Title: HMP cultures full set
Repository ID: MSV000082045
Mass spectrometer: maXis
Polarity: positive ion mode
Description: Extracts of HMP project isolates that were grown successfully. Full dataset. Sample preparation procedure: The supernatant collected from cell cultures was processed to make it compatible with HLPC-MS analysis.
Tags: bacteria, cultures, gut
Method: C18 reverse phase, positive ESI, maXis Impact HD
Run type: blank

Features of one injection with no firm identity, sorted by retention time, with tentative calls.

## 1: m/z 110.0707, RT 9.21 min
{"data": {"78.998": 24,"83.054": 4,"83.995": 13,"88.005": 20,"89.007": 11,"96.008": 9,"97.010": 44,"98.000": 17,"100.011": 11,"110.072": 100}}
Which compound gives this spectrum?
Tentative composition C5H8N3+. A better scan would help confirm this.

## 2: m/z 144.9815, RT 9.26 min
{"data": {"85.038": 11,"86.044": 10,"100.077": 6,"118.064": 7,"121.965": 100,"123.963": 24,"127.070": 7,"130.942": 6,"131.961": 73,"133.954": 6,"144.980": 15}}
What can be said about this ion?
Likely inorganic or metal-containing ion.

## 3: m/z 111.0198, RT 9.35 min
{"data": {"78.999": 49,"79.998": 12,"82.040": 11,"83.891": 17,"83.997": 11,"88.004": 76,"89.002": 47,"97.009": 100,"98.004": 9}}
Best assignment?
Tentative composition C2H8O3P+. A better scan would help confirm this. Much of the strong signal is not assigned to this ion.

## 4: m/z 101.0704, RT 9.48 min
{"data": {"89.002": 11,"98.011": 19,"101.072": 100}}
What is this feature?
Tentative composition C4H9N2O+. A better scan would help confirm this.

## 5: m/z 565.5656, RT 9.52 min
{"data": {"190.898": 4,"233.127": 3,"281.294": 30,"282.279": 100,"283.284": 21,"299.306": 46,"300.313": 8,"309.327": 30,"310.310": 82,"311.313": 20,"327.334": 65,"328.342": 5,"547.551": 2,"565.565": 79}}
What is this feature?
[M+H]+ of C36H72N2O2; probably N-[2-(hexadecanoylamino)ethyl]octadecanamide, CCCCCCCCCCCCCCCCCC(=O)NCCNC(=O)CCCCCCCCCCCCCCC or a near isomer. Likely class: Fatty Acyls.
Ranked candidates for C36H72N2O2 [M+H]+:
  N-[2-(hexadecanoylamino)ethyl]octadecanamide, CCCCCCCCCCCCCCCCCC(=O)NCCNC(=O)CCCCCCCCCCCCCCC: 73%
  none of these: 27%
Peaks:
  281.294: C18H37N2+
  282.279: C18H36NO+
  299.306: C18H39N2O+
  309.327: C20H41N2+
  310.310: C20H40NO+
  327.334: C20H43N2O+
  565.565: C36H73N2O2+ precursor

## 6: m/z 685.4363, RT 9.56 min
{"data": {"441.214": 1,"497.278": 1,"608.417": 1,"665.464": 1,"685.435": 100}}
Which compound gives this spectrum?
Tentative composition C42H63NaO4P+.

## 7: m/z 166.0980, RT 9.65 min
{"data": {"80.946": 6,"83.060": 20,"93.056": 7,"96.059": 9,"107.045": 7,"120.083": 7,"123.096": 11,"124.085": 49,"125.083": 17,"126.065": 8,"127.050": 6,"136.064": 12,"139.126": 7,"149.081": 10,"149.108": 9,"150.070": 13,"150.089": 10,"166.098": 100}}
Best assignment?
Composition C8H12N3O+; not identified further. A better scan would help confirm this.

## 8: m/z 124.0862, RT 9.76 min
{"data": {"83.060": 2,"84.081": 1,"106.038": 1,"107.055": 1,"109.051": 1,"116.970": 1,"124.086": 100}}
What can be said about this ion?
Tentative composition C6H10N3+.

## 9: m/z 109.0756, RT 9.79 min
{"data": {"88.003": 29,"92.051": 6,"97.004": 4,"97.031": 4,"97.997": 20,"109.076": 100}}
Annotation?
Tentative composition C6H9N2+. A better scan would help confirm this.

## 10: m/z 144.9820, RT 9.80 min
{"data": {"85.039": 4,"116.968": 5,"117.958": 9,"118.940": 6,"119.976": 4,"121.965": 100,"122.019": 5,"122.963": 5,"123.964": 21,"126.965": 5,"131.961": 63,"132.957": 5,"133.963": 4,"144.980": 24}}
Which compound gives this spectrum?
Likely inorganic or metal-containing ion.

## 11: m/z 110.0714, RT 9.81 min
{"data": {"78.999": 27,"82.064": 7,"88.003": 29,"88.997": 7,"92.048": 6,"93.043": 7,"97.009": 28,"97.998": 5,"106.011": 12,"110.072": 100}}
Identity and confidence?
Ion C5H8N3+, likely [M+H]+ of C5H7N3; structure open.

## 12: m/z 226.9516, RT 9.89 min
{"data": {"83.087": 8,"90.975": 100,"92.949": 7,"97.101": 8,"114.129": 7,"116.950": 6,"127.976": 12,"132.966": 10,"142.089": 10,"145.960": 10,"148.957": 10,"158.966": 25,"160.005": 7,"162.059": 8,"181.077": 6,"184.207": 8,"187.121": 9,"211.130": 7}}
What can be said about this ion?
Tentative composition C5H7O4S3+. A better scan would help confirm this. Much of the strong signal is not assigned to this ion.

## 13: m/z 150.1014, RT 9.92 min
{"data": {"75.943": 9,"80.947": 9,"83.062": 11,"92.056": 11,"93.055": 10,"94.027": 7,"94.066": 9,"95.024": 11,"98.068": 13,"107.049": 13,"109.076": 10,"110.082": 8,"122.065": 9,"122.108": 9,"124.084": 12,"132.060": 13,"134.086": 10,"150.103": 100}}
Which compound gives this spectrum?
Tentative composition C8H12N3+. A better scan would help confirm this.

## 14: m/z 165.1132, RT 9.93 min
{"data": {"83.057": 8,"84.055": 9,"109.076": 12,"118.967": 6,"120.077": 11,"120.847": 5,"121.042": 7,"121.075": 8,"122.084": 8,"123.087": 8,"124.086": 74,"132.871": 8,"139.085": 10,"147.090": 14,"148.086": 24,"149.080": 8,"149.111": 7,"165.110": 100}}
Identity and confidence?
Neutral losses: NH3 to 148.086. Formula candidates: C8H13N4+, score 0.83. If right, neutral C8H12N4, [M+H]+. Assuming C8H13N4+: fragments: 148.086 C8H10N3+, 124.086 C6H10N3+, 121.075 C7H9N2+, 109.076 C6H9N2+, 84.055 C3H6N3+.

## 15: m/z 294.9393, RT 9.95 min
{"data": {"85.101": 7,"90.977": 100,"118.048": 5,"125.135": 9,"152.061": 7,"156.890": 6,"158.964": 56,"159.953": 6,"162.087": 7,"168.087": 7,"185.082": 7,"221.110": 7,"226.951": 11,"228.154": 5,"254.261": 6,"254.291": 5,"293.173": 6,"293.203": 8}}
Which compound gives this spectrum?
Likely salt cluster ion: C4O4F6Na3+.

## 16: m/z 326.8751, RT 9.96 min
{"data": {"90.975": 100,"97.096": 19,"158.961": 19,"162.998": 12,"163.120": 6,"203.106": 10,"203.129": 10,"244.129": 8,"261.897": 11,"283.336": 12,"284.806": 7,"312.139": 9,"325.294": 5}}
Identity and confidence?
Likely salt cluster ion: C2H6O6Cl2Na4K+.

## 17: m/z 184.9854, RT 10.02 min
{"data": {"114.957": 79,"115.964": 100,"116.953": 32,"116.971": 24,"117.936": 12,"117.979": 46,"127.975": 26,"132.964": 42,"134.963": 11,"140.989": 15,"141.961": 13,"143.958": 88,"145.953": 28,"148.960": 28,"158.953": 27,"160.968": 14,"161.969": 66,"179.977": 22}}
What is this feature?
Likely inorganic or metal-containing ion.

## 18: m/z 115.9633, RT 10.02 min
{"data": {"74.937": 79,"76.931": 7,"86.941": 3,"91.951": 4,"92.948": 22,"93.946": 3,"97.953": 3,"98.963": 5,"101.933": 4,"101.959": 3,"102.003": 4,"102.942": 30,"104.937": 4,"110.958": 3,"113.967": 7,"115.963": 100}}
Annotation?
Likely inorganic or metal-containing ion.
